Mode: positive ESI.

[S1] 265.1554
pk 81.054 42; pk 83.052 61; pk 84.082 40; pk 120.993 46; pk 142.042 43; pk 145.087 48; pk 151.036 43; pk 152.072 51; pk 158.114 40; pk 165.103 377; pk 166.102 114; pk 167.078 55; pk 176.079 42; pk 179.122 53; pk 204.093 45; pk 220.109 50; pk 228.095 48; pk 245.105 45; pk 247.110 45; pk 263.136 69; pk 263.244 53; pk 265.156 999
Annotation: No formula scored well. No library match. RT 45 s.

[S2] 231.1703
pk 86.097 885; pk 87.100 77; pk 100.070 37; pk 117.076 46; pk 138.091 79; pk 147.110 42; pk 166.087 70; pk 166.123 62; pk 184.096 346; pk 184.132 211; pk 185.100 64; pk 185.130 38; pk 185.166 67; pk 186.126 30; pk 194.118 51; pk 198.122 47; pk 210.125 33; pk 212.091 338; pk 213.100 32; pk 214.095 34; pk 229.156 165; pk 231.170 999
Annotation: Ion C11H23N2O3+, likely [M+H]+ of C11H22N2O3; structure open. Likely class: Carboxylic acids and derivatives. RT 46 s.
Fragment ions: 231.170: precursor | 184.132: C10H18NO2+ loss of CH5NO | 166.123: C10H16NO+ loss of CH7NO2 | 138.091: C8H12NO+ loss of C3H11NO2 | 86.097: C5H12N+ loss of C6H11NO3

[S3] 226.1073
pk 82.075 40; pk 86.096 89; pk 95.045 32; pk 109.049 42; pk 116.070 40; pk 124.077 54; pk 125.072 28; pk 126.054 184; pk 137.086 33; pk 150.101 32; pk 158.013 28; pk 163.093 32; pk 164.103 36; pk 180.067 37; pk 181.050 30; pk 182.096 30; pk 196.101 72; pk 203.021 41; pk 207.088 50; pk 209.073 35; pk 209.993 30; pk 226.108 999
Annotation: Best ion formula, uncertain: C11H16NO4+. A better scan would help confirm this. RT 46 s.

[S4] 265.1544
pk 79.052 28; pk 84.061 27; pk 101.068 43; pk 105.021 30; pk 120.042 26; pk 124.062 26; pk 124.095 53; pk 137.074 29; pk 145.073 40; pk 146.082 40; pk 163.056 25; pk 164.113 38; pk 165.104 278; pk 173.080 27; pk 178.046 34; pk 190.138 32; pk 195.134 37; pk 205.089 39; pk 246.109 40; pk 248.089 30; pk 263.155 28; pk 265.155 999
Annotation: Best ion formula, uncertain: C14H21N2O3+. A better scan would help confirm this. RT 46 s.

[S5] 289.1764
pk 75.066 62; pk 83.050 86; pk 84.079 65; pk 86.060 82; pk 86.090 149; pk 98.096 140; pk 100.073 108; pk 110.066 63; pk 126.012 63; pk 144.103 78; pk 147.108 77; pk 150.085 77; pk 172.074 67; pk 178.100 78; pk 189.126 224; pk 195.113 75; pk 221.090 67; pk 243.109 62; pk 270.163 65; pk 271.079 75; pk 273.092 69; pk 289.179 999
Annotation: Small ions: 98.096 C6H12N+, 86.060 C4H8NO+. No formula scored well. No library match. RT 46 s.

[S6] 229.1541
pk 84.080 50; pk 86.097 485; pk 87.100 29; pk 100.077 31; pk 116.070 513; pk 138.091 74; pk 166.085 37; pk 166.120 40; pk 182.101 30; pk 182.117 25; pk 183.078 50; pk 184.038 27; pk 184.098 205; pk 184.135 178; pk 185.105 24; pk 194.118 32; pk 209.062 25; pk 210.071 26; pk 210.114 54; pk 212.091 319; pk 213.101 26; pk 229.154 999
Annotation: The ion is C11H21N2O3+. A better scan would help confirm this. RT 47 s.

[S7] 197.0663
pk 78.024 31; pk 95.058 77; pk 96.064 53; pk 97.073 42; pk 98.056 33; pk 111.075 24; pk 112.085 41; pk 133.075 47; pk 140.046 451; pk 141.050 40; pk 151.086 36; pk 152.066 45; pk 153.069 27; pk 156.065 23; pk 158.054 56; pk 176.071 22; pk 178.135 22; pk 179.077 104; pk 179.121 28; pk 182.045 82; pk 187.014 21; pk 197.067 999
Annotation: The ion is C7H9N4O3+. RT 47 s.

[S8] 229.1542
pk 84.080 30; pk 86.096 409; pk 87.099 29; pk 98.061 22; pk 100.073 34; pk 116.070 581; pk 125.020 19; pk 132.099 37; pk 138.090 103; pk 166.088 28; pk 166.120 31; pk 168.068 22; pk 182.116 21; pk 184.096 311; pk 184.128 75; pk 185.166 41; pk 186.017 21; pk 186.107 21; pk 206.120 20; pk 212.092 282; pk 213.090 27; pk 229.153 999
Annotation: Ion C11H21N2O3+, likely [M+H]+ of C11H20N2O3; structure open. Likely class: Carboxylic acids and derivatives. A better scan would help confirm this. RT 47 s.
Fragment ions: 229.153: precursor | 184.096: C9H14NO3+ loss of C2H7N | 138.090: C8H12NO+ loss of C3H9NO2 | 116.070: C5H10NO2+ loss of C6H11NO | 86.096: C5H12N+ loss of C6H9NO3 | 84.080: C5H10N+ loss of C6H11NO3

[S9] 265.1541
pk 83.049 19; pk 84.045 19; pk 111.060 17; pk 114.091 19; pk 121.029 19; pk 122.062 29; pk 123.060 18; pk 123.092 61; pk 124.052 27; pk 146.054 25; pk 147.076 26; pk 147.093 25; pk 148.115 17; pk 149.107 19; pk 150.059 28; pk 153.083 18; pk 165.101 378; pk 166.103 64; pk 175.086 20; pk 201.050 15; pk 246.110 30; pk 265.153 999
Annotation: Best ion formula, uncertain: C14H21N2O3+. RT 48 s.
Fragment ions: 265.153: precursor | 175.086: C10H11N2O+ loss of C4H10O2 | 165.101: C9H13N2O+ loss of C5H8O2 | 149.107: C9H13N2+ loss of C5H8O3 | 147.076: C5H11N2O3+ loss of C9H10 | 123.092: C7H11N2+ loss of C7H10O3 | 114.091: C6H12NO+ loss of C8H9NO2 | 84.045: C4H6NO+ loss of C10H15NO2 | 83.049: C5H7O+ loss of C9H14N2O2

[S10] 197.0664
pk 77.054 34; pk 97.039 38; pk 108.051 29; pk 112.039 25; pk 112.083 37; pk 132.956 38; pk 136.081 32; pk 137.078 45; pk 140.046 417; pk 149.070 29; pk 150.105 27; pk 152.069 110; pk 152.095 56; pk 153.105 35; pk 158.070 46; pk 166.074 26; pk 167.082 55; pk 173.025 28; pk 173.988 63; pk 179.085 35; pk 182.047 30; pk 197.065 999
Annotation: Ion C7H9N4O3+, likely [M+H]+ of C7H8N4O3; structure open. RT 48 s.

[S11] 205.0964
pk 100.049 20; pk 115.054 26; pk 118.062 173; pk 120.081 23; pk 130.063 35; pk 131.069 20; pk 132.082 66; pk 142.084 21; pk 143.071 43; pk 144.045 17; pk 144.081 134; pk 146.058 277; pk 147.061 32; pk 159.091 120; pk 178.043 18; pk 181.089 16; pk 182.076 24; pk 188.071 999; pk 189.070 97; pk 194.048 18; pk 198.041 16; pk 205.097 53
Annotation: Likely Tryptophan, NC(Cc1c[nH]c2ccccc12)C(=O)O (C11H12N2O2, [M+H]+). Likely class: Indoles and derivatives. A better scan would help confirm this. RT 49 s.
Possible structures for C11H12N2O2 [M+H]+ (probability): Tryptophan, NC(Cc1c[nH]c2ccccc12)C(=O)O, p=0.81 | something else, p=0.19
Fragment ions: 205.097: precursor | 188.071: C11H10NO2+ loss of NH3 | 159.091: C10H11N2+ tryptophan immonium | 144.081: C10H10N+ loss of CH3NO2

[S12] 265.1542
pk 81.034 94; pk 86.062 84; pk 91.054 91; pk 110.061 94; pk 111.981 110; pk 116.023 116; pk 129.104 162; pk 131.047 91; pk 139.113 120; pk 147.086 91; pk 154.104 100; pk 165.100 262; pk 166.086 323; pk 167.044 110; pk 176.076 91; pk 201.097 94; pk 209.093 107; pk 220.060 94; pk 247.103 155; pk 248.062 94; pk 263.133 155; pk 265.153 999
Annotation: Best ion formula, uncertain: C14H21N2O3+. RT 52 s.

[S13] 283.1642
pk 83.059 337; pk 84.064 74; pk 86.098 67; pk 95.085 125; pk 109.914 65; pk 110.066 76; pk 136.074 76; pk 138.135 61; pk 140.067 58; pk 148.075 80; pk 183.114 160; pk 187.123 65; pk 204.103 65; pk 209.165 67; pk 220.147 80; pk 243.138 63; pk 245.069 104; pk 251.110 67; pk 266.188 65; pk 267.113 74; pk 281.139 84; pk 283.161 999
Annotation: Precursor loses C2H2O3 to 209.165. Small ions: 95.085 C7H11+. No formula scored well. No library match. RT 53 s.

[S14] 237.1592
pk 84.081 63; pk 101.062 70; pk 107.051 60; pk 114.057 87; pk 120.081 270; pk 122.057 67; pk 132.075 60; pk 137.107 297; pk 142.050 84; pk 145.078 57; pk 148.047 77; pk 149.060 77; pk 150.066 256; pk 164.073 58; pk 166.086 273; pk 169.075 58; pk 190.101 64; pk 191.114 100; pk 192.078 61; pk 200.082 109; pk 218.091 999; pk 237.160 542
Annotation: Best ion formula, uncertain: C13H21N2O2+. RT 54 s.

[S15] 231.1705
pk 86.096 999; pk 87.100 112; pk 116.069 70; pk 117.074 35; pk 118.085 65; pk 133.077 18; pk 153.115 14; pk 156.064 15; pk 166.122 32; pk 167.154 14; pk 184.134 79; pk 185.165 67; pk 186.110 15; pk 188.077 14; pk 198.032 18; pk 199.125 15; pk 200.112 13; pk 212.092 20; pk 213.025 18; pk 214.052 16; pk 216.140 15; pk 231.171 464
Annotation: Ion C11H23N2O3+, likely [M+H]+ of C11H22N2O3; structure open. Likely class: Carboxylic acids and derivatives. A better scan would help confirm this. RT 55 s.
Possible structures for C11H22N2O3 [M+H]+ (probability): CCCCNCC(=O)NC(C(=O)O)C(C)C, p=0.30 | H-Ile-Val-OH, CCC(C)C(N)C(=O)NC(C(=O)O)C(C)C, p=0.03 | Valylleucine, CC(C)CC(NC(=O)C(N)C(C)C)C(=O)O, p=0.03 | something else, p=0.64
Fragment ions: 231.171: precursor | 185.165: C10H21N2O+ loss of CH2O2 | 118.085: C5H12NO2+ loss of C6H11NO | 86.096: C5H12N+ loss of C6H11NO3

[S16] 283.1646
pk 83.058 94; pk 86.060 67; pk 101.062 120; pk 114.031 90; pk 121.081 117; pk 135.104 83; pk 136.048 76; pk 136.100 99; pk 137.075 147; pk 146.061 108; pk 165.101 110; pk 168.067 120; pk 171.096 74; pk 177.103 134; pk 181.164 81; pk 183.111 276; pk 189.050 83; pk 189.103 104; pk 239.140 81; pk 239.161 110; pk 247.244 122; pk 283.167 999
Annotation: Small ions: 86.060 C4H8NO+. No formula scored well. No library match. RT 55 s.

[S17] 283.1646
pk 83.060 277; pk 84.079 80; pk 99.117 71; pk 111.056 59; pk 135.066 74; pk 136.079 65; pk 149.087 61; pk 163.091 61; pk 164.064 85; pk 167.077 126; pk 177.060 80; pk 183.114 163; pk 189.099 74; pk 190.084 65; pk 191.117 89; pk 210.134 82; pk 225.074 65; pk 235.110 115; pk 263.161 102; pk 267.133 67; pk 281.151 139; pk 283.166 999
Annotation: Best ion formula, uncertain: C14H23N2O4+. Another ion of the same compound would help confirm this. RT 56 s.

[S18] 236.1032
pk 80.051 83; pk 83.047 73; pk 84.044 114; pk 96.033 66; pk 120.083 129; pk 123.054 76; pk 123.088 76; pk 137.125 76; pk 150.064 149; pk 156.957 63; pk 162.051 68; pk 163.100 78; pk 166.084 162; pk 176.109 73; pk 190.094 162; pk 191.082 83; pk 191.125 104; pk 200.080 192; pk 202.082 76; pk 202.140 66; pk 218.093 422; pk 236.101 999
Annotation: Precursor loses H2O to 218.093, CH3NO to 191.082. Small ions: 84.044 C4H6NO+. Often a marker: 84.044 (glutamate or glutamine fragment); isomers are possible. No formula scored well. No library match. RT 56 s.

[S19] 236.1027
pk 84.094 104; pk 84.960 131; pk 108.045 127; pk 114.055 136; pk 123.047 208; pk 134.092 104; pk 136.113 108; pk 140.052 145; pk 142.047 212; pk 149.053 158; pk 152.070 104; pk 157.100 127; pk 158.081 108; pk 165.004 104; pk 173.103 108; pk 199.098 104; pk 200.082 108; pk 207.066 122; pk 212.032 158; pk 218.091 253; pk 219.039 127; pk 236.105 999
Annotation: Precursor loses 2 H2O to 200.082. Small ions: 173.103 C6H13N4O2+, 152.070 C8H10NO2+, 114.055 C5H8NO2+, 108.045 C6H6NO+. No formula scored well. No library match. RT 57 s.

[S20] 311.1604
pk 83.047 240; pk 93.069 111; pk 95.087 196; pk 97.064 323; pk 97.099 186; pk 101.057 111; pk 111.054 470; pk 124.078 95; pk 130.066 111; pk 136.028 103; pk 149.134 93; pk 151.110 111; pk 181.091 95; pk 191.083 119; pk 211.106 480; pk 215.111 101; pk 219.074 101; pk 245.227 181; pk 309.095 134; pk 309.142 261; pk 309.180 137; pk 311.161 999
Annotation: Small ions: 93.069 C7H9+. No formula scored well. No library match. RT 57 s.

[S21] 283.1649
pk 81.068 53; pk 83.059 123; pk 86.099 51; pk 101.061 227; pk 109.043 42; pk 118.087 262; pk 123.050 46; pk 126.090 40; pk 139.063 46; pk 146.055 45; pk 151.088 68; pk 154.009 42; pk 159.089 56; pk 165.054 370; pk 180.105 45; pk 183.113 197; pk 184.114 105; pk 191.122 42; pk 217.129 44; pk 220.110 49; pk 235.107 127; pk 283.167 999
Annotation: Small ions: 118.087 C5H12NO2+. No formula scored well. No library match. RT 58 s.

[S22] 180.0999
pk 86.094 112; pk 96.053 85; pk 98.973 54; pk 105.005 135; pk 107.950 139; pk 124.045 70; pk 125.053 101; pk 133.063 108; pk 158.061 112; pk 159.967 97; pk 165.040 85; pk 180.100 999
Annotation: Best ion formula, uncertain: C8H15NNaO2+. A better scan would help confirm this. RT 58 s.

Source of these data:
Organism: Homo sapiens
Acquired on: maXis
Study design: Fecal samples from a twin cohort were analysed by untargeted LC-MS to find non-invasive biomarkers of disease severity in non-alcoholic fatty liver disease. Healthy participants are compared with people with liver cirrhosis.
Clinical group: liver cirrhosis
Extract: methanol-water (1:1)
Method: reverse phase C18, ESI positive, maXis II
Material: feces
Title: twin study
Keywords: fecal, NAFLD, twins
